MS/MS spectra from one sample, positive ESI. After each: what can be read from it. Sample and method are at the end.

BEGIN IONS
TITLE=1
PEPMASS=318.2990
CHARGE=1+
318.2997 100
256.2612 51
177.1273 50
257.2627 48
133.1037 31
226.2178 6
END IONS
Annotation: The ion is C18H40NO3+. A better scan would help confirm this. Retention time: 707 s.

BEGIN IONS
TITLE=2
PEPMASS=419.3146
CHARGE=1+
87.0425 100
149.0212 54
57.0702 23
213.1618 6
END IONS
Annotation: Best ion formula, uncertain: C26H43O4+. Some main peaks are unassigned, so the spectrum may be mixed. Retention time: 690 s.

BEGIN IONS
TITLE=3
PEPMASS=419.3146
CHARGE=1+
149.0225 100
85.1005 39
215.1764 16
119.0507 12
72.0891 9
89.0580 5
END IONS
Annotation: Likely Diisononyl phthalate, CC(C)CCCCCCOC(=O)c1ccccc1C(=O)OCCCCCCC(C)C or a close isomer (C26H42O4, [M+H]+). Confidence 0.82. Retention time: 706 s.
Candidates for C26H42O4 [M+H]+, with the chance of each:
Diisononyl phthalate, CC(C)CCCCCCOC(=O)c1ccccc1C(=O)OCCCCCCC(C)C, p=31%
Bis(3,5,5-trimethylhexyl) phthalate, CC(CCOC(=O)c1ccccc1C(=O)OCCC(C)CC(C)(C)C)CC(C)(C)C, p=4%
none of these, p=65%

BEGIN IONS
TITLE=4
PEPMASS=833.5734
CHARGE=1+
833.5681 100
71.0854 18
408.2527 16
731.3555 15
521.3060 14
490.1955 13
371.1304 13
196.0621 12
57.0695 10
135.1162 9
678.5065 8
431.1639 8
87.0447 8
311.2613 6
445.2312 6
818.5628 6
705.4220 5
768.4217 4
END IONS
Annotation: Small ions: 135.1162 C10H15+, 87.0447 C4H7O2+, 71.0854 C5H11+, 57.0695 C4H9+. Retention time: 698 s.

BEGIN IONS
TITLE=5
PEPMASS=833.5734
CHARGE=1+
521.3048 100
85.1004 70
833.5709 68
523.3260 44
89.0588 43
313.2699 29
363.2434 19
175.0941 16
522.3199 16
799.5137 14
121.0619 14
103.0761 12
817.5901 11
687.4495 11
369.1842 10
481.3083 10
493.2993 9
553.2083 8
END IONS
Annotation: Small ions: 103.0761 C5H11O2+, 89.0588 C4H9O2+, 85.1004 C6H13+. Retention time: 703 s.

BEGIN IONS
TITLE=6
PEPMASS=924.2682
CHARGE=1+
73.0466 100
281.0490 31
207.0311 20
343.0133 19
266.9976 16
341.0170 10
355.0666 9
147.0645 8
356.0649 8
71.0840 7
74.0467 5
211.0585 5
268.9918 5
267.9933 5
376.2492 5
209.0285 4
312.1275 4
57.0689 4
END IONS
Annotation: Reads as siloxane background ion. Confidence 0.95. Retention time: 692 s.

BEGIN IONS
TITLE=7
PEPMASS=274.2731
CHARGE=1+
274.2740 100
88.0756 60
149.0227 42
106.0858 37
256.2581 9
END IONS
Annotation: [M+H]+ of C16H35NO2; a weak lead is Lauryldiethanolamine, CCCCCCCCCCCCN(CCO)CCO or something close to it. Confidence 0.53. Retention time: 697 s.
Candidates, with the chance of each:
Lauryldiethanolamine, CCCCCCCCCCCCN(CCO)CCO as [M+H]+, p=48%
Palmitic acid, CCCCCCCCCCCCCCCC(=O)O as [M+NH4]+, p=41%
none of these, p=11%

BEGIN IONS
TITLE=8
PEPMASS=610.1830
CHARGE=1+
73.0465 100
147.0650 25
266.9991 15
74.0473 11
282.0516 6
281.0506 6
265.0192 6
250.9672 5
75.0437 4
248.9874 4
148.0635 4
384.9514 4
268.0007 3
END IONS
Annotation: Reads as siloxane background ion. Confidence 0.95. Retention time: 699 s.

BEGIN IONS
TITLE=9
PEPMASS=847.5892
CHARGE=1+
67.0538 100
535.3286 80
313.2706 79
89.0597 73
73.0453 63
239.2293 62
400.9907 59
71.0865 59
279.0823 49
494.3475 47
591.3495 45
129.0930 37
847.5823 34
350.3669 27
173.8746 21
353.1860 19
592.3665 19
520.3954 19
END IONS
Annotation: Small ions: 89.0597 C4H9O2+, 67.0538 C5H7+. Retention time: 713 s.

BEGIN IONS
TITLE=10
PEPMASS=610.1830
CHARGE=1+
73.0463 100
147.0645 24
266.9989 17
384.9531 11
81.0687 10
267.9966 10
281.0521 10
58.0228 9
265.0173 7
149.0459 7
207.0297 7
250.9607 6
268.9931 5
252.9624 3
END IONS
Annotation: Reads as siloxane background ion. Confidence 0.95. Retention time: 696 s.

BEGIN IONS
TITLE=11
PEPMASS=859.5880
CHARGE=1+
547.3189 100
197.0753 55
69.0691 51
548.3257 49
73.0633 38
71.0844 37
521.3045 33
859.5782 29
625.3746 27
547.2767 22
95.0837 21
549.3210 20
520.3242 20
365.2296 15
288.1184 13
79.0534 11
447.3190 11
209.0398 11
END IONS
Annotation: Small ions: 79.0534 C6H7+, 69.0691 C5H9+. Retention time: 704 s.

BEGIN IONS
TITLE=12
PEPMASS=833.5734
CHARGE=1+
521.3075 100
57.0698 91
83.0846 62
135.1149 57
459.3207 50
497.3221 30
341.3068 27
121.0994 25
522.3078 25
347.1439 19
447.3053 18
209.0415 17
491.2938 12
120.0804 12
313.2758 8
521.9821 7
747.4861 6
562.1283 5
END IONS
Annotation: Small ions: 120.0804 C8H10N+, 83.0846 C6H11+, 57.0698 C4H9+. Retention time: 703 s.

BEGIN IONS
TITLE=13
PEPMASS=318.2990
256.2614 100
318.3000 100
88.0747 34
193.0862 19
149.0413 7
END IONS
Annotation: The ion is C18H40NO3+. A better scan would help confirm this. Retention time: 706 s.

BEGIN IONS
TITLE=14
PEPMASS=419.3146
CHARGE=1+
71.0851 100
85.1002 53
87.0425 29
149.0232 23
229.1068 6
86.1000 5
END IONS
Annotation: Likely Diisononyl phthalate, CC(C)CCCCCCOC(=O)c1ccccc1C(=O)OCCCCCCC(C)C or a close isomer (C26H42O4, [M+H]+). Confidence 0.79. Retention time: 706 s.
Candidates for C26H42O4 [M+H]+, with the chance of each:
Diisononyl phthalate, CC(C)CCCCCCOC(=O)c1ccccc1C(=O)OCCCCCCC(C)C, p=40%
Bis(3,5,5-trimethylhexyl) phthalate, CC(CCOC(=O)c1ccccc1C(=O)OCCC(C)CC(C)(C)C)CC(C)(C)C, p=9%
bis(2,4-dimethylheptyl) benzene-1,2-dicarboxylate, CCCC(C)CC(C)COC(=O)c1ccccc1C(=O)OCC(C)CC(C)CCC, p=5%
Dinonyl phthalate, CCCCCCCCCOC(=O)c1ccccc1C(=O)OCCCCCCCCC, p=4%
none of these, p=42%

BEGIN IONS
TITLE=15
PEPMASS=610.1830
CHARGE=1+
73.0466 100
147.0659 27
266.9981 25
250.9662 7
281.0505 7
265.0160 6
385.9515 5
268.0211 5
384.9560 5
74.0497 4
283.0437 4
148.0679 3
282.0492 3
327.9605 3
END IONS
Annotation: Reads as siloxane background ion. Confidence 0.95. Retention time: 701 s.

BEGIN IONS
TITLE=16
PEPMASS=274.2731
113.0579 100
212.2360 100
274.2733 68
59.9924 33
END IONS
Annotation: Best ion formula, uncertain: C16H36NO2+. Retention time: 712 s.

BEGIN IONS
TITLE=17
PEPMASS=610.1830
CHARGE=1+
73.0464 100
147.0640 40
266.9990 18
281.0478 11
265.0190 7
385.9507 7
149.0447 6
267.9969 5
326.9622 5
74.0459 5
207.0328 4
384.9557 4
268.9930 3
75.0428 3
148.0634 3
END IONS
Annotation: Reads as siloxane background ion. Confidence 0.95. Retention time: 697 s.

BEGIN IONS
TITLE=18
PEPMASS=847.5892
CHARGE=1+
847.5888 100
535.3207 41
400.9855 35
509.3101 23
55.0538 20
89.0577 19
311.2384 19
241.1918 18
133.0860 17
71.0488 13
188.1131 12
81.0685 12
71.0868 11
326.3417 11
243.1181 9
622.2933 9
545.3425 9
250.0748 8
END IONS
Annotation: Small ions: 133.0860 C6H13O3+, 55.0538 C4H7+. Retention time: 709 s.

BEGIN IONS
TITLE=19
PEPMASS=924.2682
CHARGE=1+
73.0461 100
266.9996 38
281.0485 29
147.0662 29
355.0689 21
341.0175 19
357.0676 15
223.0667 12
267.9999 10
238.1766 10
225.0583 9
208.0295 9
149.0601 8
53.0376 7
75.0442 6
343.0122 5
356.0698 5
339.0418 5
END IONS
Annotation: Small ions: 75.0442 C3H7O2+, 53.0376 C4H5+. Retention time: 691 s.

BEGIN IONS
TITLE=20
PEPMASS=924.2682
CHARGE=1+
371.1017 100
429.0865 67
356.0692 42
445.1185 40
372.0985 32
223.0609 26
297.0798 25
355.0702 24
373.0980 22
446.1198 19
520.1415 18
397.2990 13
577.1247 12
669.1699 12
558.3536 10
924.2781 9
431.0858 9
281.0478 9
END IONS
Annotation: Reads as siloxane background ion. Confidence 0.95. Retention time: 692 s.

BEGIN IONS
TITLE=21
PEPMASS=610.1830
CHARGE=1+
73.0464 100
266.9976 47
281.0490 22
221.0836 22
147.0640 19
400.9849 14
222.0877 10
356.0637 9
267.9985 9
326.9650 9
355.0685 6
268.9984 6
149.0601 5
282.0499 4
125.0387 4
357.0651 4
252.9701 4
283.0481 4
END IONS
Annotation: Reads as siloxane background ion. Confidence 0.95. Retention time: 697 s.

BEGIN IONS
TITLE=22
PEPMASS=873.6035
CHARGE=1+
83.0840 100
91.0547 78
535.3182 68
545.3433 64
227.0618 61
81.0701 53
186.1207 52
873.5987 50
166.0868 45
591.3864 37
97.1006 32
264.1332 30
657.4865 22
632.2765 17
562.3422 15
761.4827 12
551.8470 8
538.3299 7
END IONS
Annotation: Small ions: 166.0868 C9H12NO2+, 97.1006 C7H13+, 91.0547 C7H7+, 81.0701 C6H9+. Retention time: 712 s.

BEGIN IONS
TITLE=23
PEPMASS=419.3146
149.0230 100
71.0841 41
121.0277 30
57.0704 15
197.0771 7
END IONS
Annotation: [M+H]+ of C26H42O4; a weak lead is Diisononyl phthalate, CC(C)CCCCCCOC(=O)c1ccccc1C(=O)OCCCCCCC(C)C or something close to it. Confidence 0.58. Retention time: 707 s.
Candidates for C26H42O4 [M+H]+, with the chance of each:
Diisononyl phthalate, CC(C)CCCCCCOC(=O)c1ccccc1C(=O)OCCCCCCC(C)C, p=58%
CC(C)CCCCCCCOC(=O)c1ccccc1C(=O)OCCCCCC(C)C, p=6%
Dinonyl phthalate, CCCCCCCCCOC(=O)c1ccccc1C(=O)OCCCCCCCCC, p=5%
Bis(3,5,5-trimethylhexyl) phthalate, CC(CCOC(=O)c1ccccc1C(=O)OCCC(C)CC(C)(C)C)CC(C)(C)C, p=5%
CC(C)CCCCCCCCOC(=O)c1ccccc1C(=O)OCCCCC(C)C, p=4%
none of these, p=22%

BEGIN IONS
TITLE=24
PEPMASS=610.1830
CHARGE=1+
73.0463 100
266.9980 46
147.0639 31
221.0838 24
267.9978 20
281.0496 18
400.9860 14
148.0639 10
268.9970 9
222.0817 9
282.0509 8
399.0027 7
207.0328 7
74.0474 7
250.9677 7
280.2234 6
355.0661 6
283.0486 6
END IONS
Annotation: Reads as siloxane background ion. Confidence 0.95. Retention time: 701 s.

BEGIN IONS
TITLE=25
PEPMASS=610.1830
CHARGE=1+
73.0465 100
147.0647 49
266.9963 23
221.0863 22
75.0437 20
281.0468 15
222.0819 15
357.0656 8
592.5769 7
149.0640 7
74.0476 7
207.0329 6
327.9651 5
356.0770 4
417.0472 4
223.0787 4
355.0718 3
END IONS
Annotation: Reads as siloxane background ion. Confidence 0.95. Retention time: 696 s.

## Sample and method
Source: Tunicata
Instrument: 6545 Q-TOF LC/MS
Preparation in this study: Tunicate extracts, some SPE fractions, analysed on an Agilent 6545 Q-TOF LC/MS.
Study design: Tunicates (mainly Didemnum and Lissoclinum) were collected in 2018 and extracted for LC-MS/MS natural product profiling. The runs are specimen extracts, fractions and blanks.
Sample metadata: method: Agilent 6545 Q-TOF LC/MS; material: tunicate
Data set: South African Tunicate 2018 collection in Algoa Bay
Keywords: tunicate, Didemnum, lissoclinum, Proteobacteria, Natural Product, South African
